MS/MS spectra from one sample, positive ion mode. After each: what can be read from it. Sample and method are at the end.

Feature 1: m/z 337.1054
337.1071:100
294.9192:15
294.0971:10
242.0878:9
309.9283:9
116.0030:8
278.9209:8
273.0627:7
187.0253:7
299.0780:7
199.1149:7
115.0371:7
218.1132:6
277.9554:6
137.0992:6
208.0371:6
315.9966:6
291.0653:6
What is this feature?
Composition C18H18NaO5+; not identified further. This ion alone may not settle the call. tR 4.6 min.

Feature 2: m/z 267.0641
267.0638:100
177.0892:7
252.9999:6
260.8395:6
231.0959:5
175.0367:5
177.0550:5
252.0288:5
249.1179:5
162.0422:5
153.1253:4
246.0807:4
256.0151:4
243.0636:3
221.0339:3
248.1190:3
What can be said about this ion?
Composition C14H12NaO4+; not identified further. This ion alone may not settle the call. tR 4.6 min.

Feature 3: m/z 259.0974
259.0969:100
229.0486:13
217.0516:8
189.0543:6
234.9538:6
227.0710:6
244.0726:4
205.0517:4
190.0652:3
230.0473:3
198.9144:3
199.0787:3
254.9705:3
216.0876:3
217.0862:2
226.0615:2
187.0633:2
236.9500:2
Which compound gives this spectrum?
Composition C15H15O4+; not identified further. tR 4.6 min.

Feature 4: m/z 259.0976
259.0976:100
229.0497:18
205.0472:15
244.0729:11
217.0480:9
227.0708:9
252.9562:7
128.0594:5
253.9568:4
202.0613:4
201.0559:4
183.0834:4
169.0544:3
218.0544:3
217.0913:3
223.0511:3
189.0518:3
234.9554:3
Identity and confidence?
Composition C15H15O4+; not identified further. tR 4.6 min.

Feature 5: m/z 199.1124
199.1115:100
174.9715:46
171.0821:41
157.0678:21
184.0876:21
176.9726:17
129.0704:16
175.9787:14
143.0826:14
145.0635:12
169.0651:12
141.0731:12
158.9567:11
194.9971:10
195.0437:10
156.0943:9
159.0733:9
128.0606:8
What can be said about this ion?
Composition C14H15O+; not identified further. This scan alone may not settle the call. tR 4.6 min.

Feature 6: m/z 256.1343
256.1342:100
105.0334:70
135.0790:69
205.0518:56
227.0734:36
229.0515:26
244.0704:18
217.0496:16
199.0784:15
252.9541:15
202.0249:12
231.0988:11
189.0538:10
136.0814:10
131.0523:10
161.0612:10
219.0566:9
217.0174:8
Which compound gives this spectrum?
Tentative composition C16H18NO2+. tR 4.7 min.

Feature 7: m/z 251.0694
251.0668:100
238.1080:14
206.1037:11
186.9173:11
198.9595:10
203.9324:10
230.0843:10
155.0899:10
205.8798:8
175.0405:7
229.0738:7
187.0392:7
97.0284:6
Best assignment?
Composition C14H12NaO3+; not identified further. This ion alone may not settle the call. tR 4.7 min.

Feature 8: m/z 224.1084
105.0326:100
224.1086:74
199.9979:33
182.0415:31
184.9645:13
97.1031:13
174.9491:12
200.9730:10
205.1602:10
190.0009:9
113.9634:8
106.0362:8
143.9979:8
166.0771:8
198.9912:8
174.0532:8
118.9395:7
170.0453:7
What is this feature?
Composition C15H14NO+; not identified further. This scan alone may not settle the call. tR 4.7 min.

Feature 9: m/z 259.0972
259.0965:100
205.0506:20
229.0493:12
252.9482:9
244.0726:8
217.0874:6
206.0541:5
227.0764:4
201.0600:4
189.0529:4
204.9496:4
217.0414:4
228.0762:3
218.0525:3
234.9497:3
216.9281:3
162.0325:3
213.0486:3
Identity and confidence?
Composition C15H15O4+; not identified further. tR 4.7 min.

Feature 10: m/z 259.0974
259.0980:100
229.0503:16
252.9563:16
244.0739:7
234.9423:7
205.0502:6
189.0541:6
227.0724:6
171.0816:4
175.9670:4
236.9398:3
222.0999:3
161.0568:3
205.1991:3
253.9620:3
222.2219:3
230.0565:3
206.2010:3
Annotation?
Composition C15H15O4+; not identified further. tR 4.7 min.

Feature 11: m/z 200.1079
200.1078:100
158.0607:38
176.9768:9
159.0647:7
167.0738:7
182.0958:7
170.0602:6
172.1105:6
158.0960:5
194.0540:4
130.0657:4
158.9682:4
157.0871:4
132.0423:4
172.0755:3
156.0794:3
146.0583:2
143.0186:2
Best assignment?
Composition C13H14NO+; not identified further. This scan alone may not settle the call. tR 4.7 min.
Peaks:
200.1078 = C13H14NO+ precursor
182.0958 = C13H12N+ (loss of H2O)
172.0755 = C11H10NO+ (loss of C2H4)
170.0602 = C11H8NO+ (loss of C2H6)
167.0738 = C12H9N+•
158.0960 = C11H12N+ (loss of C2H2O)
158.0607 = C10H8NO+ (loss of C3H6)
130.0657 = C9H8N+ (loss of C4H6O)
Structure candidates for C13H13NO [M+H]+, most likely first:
1,2,3,4-Tetrahydro-acridin-9-ol, Oc1c2c(nc3ccccc13)CCCC2 0.17
3-(3'-Methyl-2'-butenylidene)-2-indolinone, CC(C)=CC=C1C(=O)Nc2ccccc21 0.12
2-(3-methylbut-2-enylidene)-1H-indol-3-one, CC(C)=CC=C1Nc2ccccc2C1=O 0.07
not listed 0.64

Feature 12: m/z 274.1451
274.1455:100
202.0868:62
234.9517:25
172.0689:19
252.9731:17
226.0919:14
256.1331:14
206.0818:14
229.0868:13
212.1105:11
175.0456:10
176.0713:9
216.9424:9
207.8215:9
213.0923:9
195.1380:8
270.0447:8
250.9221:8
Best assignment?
Tentative composition C16H20NO3+. tR 4.8 min.

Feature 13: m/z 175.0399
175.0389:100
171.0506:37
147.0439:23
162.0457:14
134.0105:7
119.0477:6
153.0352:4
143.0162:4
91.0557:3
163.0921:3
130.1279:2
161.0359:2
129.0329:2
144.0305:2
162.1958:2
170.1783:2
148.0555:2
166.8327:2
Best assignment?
Tentative composition C10H7O3+. tR 4.8 min.

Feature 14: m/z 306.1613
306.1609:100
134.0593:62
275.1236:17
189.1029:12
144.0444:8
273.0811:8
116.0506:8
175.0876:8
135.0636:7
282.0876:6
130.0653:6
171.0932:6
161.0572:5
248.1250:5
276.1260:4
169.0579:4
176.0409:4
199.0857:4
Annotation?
Tentative composition C19H20N3O+. This scan alone may not settle the call. tR 4.8 min.

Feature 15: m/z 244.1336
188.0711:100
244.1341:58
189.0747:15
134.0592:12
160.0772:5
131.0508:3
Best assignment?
Ion C15H18NO2+, likely [M+H]+ of C15H17NO2; structure open. This scan alone may not settle the call. tR 4.8 min.
Peaks:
244.1341 = C15H18NO2+ precursor
188.0711 = C11H10NO2+ (loss of C4H8)

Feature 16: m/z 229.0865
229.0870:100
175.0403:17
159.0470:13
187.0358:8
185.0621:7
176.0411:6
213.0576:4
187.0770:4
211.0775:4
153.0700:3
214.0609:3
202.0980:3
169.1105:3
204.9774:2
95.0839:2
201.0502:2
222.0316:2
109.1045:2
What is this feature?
Composition C14H13O3+; not identified further. This scan alone may not settle the call. tR 4.8 min.

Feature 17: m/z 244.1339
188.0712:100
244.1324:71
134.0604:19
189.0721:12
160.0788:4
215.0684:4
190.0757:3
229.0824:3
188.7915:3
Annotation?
Ion C15H18NO2+, likely [M+H]+ of C15H17NO2; structure open. This scan alone may not settle the call. tR 4.9 min.
Peaks:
244.1324 = C15H18NO2+ precursor
188.0712 = C11H10NO2+ (loss of C4H8)
134.0604 = C8H8NO+ (loss of C7H10O)

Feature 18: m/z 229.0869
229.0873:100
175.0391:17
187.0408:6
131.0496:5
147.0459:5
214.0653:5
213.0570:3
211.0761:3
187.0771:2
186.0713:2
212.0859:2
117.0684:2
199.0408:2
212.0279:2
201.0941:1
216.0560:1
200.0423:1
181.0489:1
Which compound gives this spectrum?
Composition C14H13O3+; not identified further. tR 4.9 min.

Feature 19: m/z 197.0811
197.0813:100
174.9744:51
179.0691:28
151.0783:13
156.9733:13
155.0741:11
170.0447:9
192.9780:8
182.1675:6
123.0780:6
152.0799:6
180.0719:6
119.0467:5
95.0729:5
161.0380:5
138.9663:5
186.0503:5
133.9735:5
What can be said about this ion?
Composition C10H13O4+; not identified further. tR 4.9 min.

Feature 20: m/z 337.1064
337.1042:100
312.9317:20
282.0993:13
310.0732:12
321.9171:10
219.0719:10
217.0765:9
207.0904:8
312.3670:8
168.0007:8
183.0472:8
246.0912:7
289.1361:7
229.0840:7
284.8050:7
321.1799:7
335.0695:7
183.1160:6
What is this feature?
Tentative composition C18H18NaO5+. This ion alone may not settle the call. tR 4.9 min.

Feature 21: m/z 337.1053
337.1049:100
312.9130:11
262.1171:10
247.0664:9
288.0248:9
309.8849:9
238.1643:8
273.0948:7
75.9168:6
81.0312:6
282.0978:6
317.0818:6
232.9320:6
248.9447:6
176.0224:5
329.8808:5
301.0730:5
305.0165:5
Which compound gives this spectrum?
Tentative composition C18H18NaO5+. This ion alone may not settle the call. tR 4.9 min.

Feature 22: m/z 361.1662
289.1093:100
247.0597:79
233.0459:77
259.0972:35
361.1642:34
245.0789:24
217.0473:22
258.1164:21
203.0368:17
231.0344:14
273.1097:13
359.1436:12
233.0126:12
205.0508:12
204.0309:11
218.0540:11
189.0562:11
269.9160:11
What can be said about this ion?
Ion C20H25O6+, likely [M+H]+ of C20H24O6; structure open. tR 5.0 min.
Peaks:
361.1642 = C20H25O6+ precursor
289.1093 = C16H17O5+ (loss of C4H8O)
259.0972 = C15H15O4+ (loss of C5H10O2)
247.0597 = C13H11O5+ (loss of C7H14O)
233.0459 = C12H9O5+ (loss of C8H16O)
205.0508 = C11H9O4+ (loss of C9H16O2)
189.0562 = C11H9O3+ (loss of C9H16O3)
Structure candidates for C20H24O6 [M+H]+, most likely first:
C=CC(C)(C)c1c2c(c(OC)c3ccc(=O)oc13)C(O)C(O)C(C)(C)O2 0.11
Cc1cc(=O)c2c3c(c4c(c2o1)C(O)C(O)C(C)(C)O4)CCC(C)(C)O3 (in silico) 0.04
C=C(C)C(O)Cc1c(O)c(CC=C(C)C)c2oc(CO)cc(=O)c2c1O (in silico) 0.03
not listed 0.82

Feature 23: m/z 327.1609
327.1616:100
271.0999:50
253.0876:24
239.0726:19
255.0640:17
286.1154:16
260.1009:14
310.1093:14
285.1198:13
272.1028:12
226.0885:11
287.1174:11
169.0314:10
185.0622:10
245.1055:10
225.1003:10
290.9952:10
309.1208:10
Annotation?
Composition C20H23O4+; not identified further. This scan alone may not settle the call. tR 5.0 min.

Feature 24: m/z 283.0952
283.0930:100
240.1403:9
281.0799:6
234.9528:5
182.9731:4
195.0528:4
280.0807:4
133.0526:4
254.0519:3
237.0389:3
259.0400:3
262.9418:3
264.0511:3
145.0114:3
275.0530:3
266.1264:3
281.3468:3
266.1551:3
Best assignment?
Composition C15H16NaO4+; not identified further. This ion alone may not settle the call. tR 5.1 min.

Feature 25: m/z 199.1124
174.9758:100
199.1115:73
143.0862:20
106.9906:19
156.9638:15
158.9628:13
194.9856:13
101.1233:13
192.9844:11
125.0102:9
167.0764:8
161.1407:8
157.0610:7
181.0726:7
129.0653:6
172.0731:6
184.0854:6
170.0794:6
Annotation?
Tentative composition C14H15O+. This scan alone may not settle the call. Some main peaks are unassigned, so the spectrum may be mixed. tR 5.1 min.

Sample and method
Species: Citrus sinensis
Acquired on: maXis 4G
Preparation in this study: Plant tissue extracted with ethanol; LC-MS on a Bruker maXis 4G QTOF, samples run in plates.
Strain: Hamlin
Hlb disease rating: 1
Genotype: rootstock: Swingle
Material: Roots
Dataset: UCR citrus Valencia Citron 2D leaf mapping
